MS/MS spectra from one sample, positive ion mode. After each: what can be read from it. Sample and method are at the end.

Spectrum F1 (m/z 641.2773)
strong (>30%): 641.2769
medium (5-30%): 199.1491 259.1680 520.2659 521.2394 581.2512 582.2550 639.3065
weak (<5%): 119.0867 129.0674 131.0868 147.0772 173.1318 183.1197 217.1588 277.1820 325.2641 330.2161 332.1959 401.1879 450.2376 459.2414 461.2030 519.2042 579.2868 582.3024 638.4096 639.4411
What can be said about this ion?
Best ion formula, uncertain: C29H46NaO14+. RT 5.2 min.

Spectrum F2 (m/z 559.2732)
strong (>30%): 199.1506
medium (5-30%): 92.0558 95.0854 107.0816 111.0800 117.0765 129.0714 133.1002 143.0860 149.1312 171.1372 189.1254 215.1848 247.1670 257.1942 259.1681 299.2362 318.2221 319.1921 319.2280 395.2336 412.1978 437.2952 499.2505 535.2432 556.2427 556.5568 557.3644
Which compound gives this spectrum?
Best ion formula, uncertain: C27H43O12+. This scan alone may not settle the call. Some main peaks are unassigned, so the spectrum may be mixed. RT 5.2 min.

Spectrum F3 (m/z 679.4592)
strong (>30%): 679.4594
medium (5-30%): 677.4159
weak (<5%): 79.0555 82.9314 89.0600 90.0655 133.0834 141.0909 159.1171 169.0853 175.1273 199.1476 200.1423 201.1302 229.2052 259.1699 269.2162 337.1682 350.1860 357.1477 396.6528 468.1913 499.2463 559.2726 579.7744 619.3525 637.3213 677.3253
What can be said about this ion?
Best ion formula, uncertain: C33H68NaO12+. This ion alone may not settle the call. RT 5.2 min.

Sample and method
Species: Homo sapiens
MS platform: maXis
Preparation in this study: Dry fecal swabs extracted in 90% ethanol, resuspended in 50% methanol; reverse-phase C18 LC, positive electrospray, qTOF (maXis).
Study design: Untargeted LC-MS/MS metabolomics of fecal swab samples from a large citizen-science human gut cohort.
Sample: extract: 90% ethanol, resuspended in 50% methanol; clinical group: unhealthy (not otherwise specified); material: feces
Project: AmericanGut3K dataset
Tags: Fecal
Repository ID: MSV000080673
